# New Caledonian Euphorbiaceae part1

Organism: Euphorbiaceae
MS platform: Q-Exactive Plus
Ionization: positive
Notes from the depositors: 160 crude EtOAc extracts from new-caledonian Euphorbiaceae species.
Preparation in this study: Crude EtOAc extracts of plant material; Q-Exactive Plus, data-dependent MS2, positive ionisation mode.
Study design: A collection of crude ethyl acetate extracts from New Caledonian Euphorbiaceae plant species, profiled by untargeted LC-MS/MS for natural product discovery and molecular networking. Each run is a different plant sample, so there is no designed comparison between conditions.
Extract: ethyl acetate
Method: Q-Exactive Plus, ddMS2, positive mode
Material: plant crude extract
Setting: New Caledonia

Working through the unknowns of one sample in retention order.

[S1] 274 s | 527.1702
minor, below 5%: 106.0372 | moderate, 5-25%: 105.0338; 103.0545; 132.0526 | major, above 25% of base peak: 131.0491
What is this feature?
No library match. Formula: undetermined. Low-mass fragments fit 103.0545 C8H7+.

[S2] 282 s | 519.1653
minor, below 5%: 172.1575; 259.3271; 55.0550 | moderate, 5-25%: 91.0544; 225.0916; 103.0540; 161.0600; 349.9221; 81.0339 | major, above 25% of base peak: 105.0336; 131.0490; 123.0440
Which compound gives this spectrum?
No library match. Formula: undetermined. Low-mass fragments fit 131.0490 C9H7O+, 123.0440 C7H7O2+, 103.0540 C8H7+, 91.0544 C7H7+, 81.0339 C5H5O+.

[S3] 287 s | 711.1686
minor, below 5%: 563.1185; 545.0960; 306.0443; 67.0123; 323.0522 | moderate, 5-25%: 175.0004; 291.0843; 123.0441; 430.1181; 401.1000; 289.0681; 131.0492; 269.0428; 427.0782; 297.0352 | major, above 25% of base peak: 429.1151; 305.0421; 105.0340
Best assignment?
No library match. Formula: undetermined. Low-mass fragments fit 123.0441 C7H7O2+.

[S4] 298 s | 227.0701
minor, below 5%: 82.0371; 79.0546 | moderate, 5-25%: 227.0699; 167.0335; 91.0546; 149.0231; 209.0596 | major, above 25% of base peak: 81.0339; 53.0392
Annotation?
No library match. Formula: undetermined. Low-mass fragments fit 149.0231 C8H5O3+, 91.0546 C7H7+, 81.0339 C5H5O+.

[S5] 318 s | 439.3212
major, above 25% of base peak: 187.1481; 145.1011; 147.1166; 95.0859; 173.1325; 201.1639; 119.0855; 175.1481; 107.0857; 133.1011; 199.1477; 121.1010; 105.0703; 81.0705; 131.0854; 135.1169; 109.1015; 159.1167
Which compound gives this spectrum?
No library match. Formula: undetermined. Low-mass fragments fit 173.1325 C13H17+, 159.1167 C12H15+, 147.1166 C11H15+, 145.1011 C11H13+, 135.1169 C10H15+, 133.1011 C10H13+, 131.0854 C10H11+, 121.1010 C9H13+, 119.0855 C9H11+, 109.1015 C8H13+, 107.0857 C8H11+, 105.0703 C8H9+, 95.0859 C7H11+.

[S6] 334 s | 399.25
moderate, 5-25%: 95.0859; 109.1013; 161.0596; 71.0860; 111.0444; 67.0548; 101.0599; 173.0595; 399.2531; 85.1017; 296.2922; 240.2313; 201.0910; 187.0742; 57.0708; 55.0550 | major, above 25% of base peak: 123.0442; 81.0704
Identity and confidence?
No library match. Formula: undetermined. Low-mass fragments fit 123.0442 C7H7O2+, 111.0444 C6H7O2+, 109.1013 C8H13+, 101.0599 C5H9O2+, 95.0859 C7H11+, 85.1017 C6H13+, 81.0704 C6H9+, 71.0860 C5H11+, 67.0548 C5H7+.

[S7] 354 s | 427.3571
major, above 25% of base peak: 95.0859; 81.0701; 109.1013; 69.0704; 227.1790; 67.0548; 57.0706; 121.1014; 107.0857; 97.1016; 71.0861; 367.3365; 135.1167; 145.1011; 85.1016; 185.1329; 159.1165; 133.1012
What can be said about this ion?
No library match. Formula: undetermined. Low-mass fragments fit 145.1011 C11H13+, 135.1167 C10H15+, 133.1012 C10H13+, 121.1014 C9H13+, 109.1013 C8H13+, 107.0857 C8H11+, 97.1016 C7H13+, 95.0859 C7H11+, 85.1016 C6H13+, 81.0701 C6H9+, 71.0861 C5H11+, 69.0704 C5H9+, 67.0548 C5H7+.

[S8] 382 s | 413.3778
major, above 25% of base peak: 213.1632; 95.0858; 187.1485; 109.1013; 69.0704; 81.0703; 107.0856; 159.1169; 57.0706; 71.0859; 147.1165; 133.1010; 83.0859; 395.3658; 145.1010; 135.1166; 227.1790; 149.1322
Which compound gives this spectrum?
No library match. Formula: undetermined. Low-mass fragments fit 159.1169 C12H15+, 149.1322 C11H17+, 147.1165 C11H15+, 145.1010 C11H13+, 135.1166 C10H15+, 133.1010 C10H13+, 109.1013 C8H13+, 107.0856 C8H11+, 95.0858 C7H11+, 83.0859 C6H11+, 81.0703 C6H9+, 71.0859 C5H11+, 69.0704 C5H9+.

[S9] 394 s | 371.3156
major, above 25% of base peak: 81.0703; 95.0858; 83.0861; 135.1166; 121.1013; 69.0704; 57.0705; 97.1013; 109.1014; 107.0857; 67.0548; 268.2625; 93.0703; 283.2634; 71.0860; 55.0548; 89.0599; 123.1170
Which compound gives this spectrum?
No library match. Formula: undetermined. Low-mass fragments fit 135.1166 C10H15+, 123.1170 C9H15+, 121.1013 C9H13+, 109.1014 C8H13+, 107.0857 C8H11+, 97.1013 C7H13+, 95.0858 C7H11+, 93.0703 C7H9+, 89.0599 C4H9O2+, 83.0861 C6H11+, 81.0703 C6H9+, 71.0860 C5H11+, 69.0704 C5H9+, 67.0548 C5H7+.

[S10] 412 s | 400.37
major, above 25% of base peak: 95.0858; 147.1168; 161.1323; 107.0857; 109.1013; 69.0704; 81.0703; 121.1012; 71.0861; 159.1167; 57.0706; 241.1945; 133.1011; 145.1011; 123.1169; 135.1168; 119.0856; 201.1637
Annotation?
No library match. Formula: undetermined. Low-mass fragments fit 161.1323 C12H17+, 159.1167 C12H15+, 147.1168 C11H15+, 145.1011 C11H13+, 135.1168 C10H15+, 133.1011 C10H13+, 123.1169 C9H15+, 121.1012 C9H13+, 119.0856 C9H11+, 109.1013 C8H13+, 107.0857 C8H11+, 95.0858 C7H11+, 81.0703 C6H9+, 71.0861 C5H11+, 69.0704 C5H9+.

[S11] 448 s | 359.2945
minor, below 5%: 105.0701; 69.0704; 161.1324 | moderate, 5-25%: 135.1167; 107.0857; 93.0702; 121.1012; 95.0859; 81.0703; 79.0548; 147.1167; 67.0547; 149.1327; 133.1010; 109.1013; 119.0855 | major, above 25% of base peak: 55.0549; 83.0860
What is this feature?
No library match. Formula: undetermined. Low-mass fragments fit 149.1327 C11H17+, 147.1167 C11H15+, 135.1167 C10H15+, 133.1010 C10H13+, 121.1012 C9H13+, 119.0855 C9H11+, 109.1013 C8H13+, 107.0857 C8H11+, 95.0859 C7H11+, 93.0702 C7H9+, 83.0860 C6H11+, 81.0703 C6H9+, 79.0548 C6H7+, 67.0547 C5H7+.

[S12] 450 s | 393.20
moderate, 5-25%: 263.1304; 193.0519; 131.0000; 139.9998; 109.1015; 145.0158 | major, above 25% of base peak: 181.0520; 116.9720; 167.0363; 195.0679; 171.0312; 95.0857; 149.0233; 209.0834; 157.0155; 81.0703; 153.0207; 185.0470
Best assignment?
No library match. Formula: undetermined. Low-mass fragments fit 109.1015 C8H13+, 95.0857 C7H11+, 81.0703 C6H9+.

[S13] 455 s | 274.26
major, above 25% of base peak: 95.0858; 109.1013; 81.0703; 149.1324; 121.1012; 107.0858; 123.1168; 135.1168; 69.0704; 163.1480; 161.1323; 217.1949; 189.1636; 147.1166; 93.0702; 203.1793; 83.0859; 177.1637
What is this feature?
Tentative composition C20H33+. What was isolated is the M+1 isotope of that ion.

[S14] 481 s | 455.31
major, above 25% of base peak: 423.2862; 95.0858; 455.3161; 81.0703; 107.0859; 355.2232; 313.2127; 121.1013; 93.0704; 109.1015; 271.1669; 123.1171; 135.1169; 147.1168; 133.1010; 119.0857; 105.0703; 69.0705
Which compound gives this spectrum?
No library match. Formula: undetermined. Low-mass fragments fit 147.1168 C11H15+, 135.1169 C10H15+, 133.1010 C10H13+, 123.1171 C9H15+, 121.1013 C9H13+, 119.0857 C9H11+, 109.1015 C8H13+, 107.0859 C8H11+, 105.0703 C8H9+, 95.0858 C7H11+, 93.0704 C7H9+, 81.0703 C6H9+, 69.0705 C5H9+.

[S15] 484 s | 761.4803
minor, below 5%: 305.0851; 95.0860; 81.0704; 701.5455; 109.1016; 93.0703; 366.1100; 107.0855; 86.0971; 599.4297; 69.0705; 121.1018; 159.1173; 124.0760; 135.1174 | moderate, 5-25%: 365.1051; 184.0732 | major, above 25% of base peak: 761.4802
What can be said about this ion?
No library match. Formula: undetermined. Low-mass fragments fit 109.1016 C8H13+, 95.0860 C7H11+, 93.0703 C7H9+, 81.0704 C6H9+.

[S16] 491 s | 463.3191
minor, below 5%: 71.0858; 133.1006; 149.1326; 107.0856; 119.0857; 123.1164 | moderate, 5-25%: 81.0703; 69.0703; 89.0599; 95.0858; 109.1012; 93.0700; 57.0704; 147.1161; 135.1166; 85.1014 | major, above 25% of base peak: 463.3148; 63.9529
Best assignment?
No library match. Formula: undetermined. Low-mass fragments fit 149.1326 C11H17+, 135.1166 C10H15+, 119.0857 C9H11+, 109.1012 C8H13+, 107.0856 C8H11+, 95.0858 C7H11+, 93.0700 C7H9+, 89.0599 C4H9O2+, 85.1014 C6H13+, 81.0703 C6H9+, 71.0858 C5H11+, 69.0703 C5H9+, 57.0704 C4H9+.

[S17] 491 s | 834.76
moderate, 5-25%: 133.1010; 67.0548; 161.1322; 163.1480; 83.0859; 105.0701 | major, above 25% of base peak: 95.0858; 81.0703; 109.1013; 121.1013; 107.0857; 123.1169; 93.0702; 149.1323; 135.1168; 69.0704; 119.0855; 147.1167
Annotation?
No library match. Formula: undetermined. Low-mass fragments fit 163.1480 C12H19+, 149.1323 C11H17+, 147.1167 C11H15+, 135.1168 C10H15+, 133.1010 C10H13+, 123.1169 C9H15+, 121.1013 C9H13+, 119.0855 C9H11+, 109.1013 C8H13+, 107.0857 C8H11+, 105.0701 C8H9+, 95.0858 C7H11+, 93.0702 C7H9+, 83.0859 C6H11+, 81.0703 C6H9+, 69.0704 C5H9+, 67.0548 C5H7+.

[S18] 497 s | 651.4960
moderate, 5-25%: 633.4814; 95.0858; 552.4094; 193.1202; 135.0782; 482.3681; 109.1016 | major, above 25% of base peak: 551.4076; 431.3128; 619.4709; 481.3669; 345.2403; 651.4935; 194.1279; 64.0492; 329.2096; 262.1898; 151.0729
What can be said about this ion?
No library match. Formula: undetermined. Low-mass fragments fit 109.1016 C8H13+, 95.0858 C7H11+.

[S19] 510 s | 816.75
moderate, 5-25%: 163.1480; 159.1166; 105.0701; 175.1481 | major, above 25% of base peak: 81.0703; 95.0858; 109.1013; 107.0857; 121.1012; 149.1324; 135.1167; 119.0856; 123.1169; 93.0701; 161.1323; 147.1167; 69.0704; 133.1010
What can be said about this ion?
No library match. Formula: undetermined. Low-mass fragments fit 163.1480 C12H19+, 161.1323 C12H17+, 159.1166 C12H15+, 149.1324 C11H17+, 147.1167 C11H15+, 135.1167 C10H15+, 133.1010 C10H13+, 123.1169 C9H15+, 121.1012 C9H13+, 119.0856 C9H11+, 109.1013 C8H13+, 107.0857 C8H11+, 105.0701 C8H9+, 95.0858 C7H11+, 93.0701 C7H9+, 81.0703 C6H9+, 69.0704 C5H9+.

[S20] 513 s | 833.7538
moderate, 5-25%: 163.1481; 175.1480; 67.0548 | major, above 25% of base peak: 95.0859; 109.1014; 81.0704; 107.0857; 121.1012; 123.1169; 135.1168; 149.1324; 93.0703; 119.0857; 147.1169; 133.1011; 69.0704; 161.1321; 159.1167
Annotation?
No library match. Formula: undetermined. Low-mass fragments fit 163.1481 C12H19+, 159.1167 C12H15+, 149.1324 C11H17+, 147.1169 C11H15+, 135.1168 C10H15+, 133.1011 C10H13+, 123.1169 C9H15+, 121.1012 C9H13+, 119.0857 C9H11+, 109.1014 C8H13+, 107.0857 C8H11+, 95.0859 C7H11+, 93.0703 C7H9+, 81.0704 C6H9+, 69.0704 C5H9+, 67.0548 C5H7+.

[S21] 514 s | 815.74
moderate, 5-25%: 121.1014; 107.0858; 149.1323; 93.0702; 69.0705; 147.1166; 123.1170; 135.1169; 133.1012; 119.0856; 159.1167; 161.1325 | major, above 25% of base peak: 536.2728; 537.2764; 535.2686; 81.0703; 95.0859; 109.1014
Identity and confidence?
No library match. Formula: undetermined. Low-mass fragments fit 161.1325 C12H17+, 159.1167 C12H15+, 149.1323 C11H17+, 147.1166 C11H15+, 135.1169 C10H15+, 133.1012 C10H13+, 123.1170 C9H15+, 121.1014 C9H13+, 119.0856 C9H11+, 109.1014 C8H13+, 107.0858 C8H11+, 95.0859 C7H11+, 93.0702 C7H9+, 81.0703 C6H9+, 69.0705 C5H9+.

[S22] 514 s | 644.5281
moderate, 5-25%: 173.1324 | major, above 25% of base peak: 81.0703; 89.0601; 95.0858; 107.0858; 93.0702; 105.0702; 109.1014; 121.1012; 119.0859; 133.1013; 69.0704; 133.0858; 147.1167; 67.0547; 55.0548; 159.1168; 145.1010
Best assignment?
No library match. Formula: undetermined. Low-mass fragments fit 173.1324 C13H17+, 159.1168 C12H15+, 147.1167 C11H15+, 145.1010 C11H13+, 133.1013 C10H13+, 133.0858 C6H13O3+, 121.1012 C9H13+, 119.0859 C9H11+, 109.1014 C8H13+, 107.0858 C8H11+, 105.0702 C8H9+, 95.0858 C7H11+, 93.0702 C7H9+, 89.0601 C4H9O2+, 81.0703 C6H9+, 69.0704 C5H9+, 67.0547 C5H7+, 55.0548 C4H7+.

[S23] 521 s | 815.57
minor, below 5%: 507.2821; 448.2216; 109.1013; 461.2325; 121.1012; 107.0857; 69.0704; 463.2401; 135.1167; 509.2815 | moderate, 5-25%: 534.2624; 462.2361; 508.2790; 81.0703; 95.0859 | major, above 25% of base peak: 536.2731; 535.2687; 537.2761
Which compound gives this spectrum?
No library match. Formula: undetermined. Low-mass fragments fit 95.0859 C7H11+, 81.0703 C6H9+.

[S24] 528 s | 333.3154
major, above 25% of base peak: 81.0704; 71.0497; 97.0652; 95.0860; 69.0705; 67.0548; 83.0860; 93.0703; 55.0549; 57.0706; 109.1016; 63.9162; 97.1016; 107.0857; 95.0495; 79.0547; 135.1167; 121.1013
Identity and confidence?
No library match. Formula: undetermined. Low-mass fragments fit 135.1167 C10H15+, 121.1013 C9H13+, 109.1016 C8H13+, 107.0857 C8H11+, 97.1016 C7H13+, 97.0652 C6H9O+, 95.0860 C7H11+, 95.0495 C6H7O+, 93.0703 C7H9+, 83.0860 C6H11+, 81.0704 C6H9+, 79.0547 C6H7+, 71.0497 C4H7O+, 69.0705 C5H9+, 67.0548 C5H7+.

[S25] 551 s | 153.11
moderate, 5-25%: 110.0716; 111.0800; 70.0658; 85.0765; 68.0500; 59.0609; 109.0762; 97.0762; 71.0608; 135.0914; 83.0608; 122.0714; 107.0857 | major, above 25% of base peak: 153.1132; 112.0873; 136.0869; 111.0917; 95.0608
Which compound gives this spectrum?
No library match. Formula: undetermined. Low-mass fragments fit 85.0765 C4H9N2+, 71.0608 C3H7N2+, 70.0658 C4H8N+, 59.0609 C2H7N2+.
